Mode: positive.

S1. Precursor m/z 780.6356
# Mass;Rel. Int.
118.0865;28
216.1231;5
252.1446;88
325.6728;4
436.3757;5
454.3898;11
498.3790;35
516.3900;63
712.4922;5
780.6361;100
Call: Ion formula probably C46H86NO8+. Confidence 0.62. Eluted at 633 s.

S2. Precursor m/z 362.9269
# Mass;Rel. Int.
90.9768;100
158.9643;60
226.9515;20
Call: Reads as inorganic or metal-containing ion. Confidence 0.80. Eluted at 628 s.

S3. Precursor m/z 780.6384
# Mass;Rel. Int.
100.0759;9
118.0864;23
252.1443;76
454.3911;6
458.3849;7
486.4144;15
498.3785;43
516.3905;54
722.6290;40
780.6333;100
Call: Fragments with one fitting formula: 118.0864 C5H12NO2+, 100.0759 C5H10NO+. Eluted at 656 s.

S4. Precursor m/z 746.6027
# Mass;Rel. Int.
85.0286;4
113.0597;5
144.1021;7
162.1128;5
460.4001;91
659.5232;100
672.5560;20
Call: Fragments with one fitting formula: 144.1021 C7H14NO2+, 113.0597 C6H9O2+. Eluted at 649 s.

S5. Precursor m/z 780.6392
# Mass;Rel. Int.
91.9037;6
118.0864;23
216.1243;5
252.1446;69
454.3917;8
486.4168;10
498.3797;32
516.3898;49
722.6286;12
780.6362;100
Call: Fragments with one fitting formula: 118.0864 C5H12NO2+. Eluted at 637 s.

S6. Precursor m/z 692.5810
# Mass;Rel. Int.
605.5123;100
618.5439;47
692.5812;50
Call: Candidate ion formulas, none certain: C42H78NO6+ (80% of fragment height); C40H79NNaO6+ (86% of fragment height). Eluted at 652 s.

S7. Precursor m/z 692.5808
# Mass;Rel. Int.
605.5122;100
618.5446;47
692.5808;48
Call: Ion formula probably C40H79NNaO6+. This ion alone may not settle the call. Confidence 0.87. Eluted at 645 s.

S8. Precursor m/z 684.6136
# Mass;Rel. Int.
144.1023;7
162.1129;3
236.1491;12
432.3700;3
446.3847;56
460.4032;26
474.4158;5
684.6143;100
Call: Ion formula probably C41H82NO6+. Confidence 0.50. Eluted at 661 s.

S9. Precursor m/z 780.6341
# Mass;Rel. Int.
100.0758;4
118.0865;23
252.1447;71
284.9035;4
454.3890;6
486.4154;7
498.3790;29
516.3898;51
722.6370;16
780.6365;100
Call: Fragments with one fitting formula: 118.0865 C5H12NO2+, 100.0758 C5H10NO+. Eluted at 640 s.

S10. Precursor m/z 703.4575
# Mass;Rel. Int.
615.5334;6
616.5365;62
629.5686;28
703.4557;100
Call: Ion formula probably C42H64NaO7+. This ion alone may not settle the call. Eluted at 636 s.

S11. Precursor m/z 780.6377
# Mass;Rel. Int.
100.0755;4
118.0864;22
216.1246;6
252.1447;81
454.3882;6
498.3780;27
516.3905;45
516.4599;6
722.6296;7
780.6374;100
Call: Ion formula probably C46H86NO8+. Confidence 0.62. Eluted at 630 s.

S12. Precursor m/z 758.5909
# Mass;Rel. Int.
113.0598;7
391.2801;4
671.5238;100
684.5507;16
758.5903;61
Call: Ion formula probably C46H80NO7+. This scan alone may not settle the call. Confidence 0.72. Eluted at 630 s.

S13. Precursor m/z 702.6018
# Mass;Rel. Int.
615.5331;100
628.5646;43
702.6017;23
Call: Candidate ion formulas, none certain: C44H80NO5+ (100% of fragment height); C42H81NNaO5+ (100% of fragment height). Eluted at 651 s.

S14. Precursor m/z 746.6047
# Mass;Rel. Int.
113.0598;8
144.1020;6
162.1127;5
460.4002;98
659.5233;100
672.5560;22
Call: Fragments with one fitting formula: 162.1127 C7H16NO3+, 144.1020 C7H14NO2+, 113.0598 C6H9O2+. Eluted at 650 s.

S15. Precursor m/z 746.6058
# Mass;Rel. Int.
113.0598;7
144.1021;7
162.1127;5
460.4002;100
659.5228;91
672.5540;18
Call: Fragments with one fitting formula: 162.1127 C7H16NO3+, 144.1021 C7H14NO2+, 113.0598 C6H9O2+. Eluted at 633 s.

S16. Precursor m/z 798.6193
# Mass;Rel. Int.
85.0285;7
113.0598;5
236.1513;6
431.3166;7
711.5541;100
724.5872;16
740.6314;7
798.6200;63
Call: Fragments with one fitting formula: 113.0598 C6H9O2+, 85.0285 C4H5O2+. Eluted at 653 s.

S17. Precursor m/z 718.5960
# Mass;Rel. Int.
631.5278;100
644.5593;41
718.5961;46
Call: Candidate ion formulas, none certain: C39H80N3O8+ (100% of fragment height). Eluted at 661 s.

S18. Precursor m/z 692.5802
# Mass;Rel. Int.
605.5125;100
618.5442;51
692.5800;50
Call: Ion formula probably C40H79NNaO6+. This ion alone may not settle the call. Confidence 0.87. Eluted at 657 s.

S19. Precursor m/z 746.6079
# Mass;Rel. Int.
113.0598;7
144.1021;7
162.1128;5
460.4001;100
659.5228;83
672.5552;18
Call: Ion formula probably C49H80NO4+. This scan alone may not settle the call. Eluted at 635 s.

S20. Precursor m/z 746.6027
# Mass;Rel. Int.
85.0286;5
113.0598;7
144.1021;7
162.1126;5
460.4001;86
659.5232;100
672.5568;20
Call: Fragments with one fitting formula: 144.1021 C7H14NO2+, 113.0598 C6H9O2+. Eluted at 651 s.

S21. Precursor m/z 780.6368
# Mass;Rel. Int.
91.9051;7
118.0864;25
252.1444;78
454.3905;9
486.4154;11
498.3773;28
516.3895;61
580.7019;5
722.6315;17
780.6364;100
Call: Ion formula probably C46H86NO8+. Confidence 0.62. Eluted at 641 s.

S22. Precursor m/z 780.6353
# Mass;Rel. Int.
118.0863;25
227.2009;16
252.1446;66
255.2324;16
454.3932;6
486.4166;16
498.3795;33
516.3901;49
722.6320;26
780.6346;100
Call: Fragments with one fitting formula: 118.0863 C5H12NO2+. Eluted at 647 s.

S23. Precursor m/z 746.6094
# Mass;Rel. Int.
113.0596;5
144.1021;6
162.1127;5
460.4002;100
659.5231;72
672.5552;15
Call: Ion formula probably C49H80NO4+. This scan alone may not settle the call. Eluted at 642 s.

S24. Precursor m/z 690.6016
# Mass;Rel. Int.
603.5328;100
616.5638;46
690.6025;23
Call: Candidate ion formulas, none certain: C41H81NNaO5+ (70% of fragment height). Eluted at 663 s.

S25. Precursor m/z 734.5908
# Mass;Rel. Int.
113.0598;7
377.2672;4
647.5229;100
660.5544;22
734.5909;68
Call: Fragments with one fitting formula: 113.0598 C6H9O2+. Candidate ion formulas, none certain: C42H81NNaO7+ (97% of fragment height). Eluted at 647 s.

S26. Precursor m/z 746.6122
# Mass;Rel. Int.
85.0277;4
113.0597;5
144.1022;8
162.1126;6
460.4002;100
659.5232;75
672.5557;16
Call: Ion formula probably C49H80NO4+. This scan alone may not settle the call. Eluted at 642 s.

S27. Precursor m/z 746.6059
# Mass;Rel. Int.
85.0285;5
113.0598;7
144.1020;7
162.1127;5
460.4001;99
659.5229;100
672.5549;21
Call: Ion formula probably C49H80NO4+. This scan alone may not settle the call. Eluted at 638 s.

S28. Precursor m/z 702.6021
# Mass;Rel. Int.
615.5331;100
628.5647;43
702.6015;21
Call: Candidate ion formulas, none certain: C44H80NO5+ (84% of fragment height). Eluted at 630 s.

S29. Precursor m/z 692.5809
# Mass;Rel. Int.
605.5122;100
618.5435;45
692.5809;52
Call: Ion formula probably C40H79NNaO6+. This ion alone may not settle the call. Confidence 0.87. Eluted at 639 s.

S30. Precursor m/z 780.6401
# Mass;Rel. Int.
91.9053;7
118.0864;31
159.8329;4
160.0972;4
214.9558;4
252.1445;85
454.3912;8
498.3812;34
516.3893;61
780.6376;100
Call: Ion formula probably C46H86NO8+. Confidence 0.62. Eluted at 629 s.

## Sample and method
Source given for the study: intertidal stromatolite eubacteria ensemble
Mass spectrometer: Q Exactive
Preparation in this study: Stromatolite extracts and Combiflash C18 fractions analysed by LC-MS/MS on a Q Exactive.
Run details: setting: intertidal pool
Study: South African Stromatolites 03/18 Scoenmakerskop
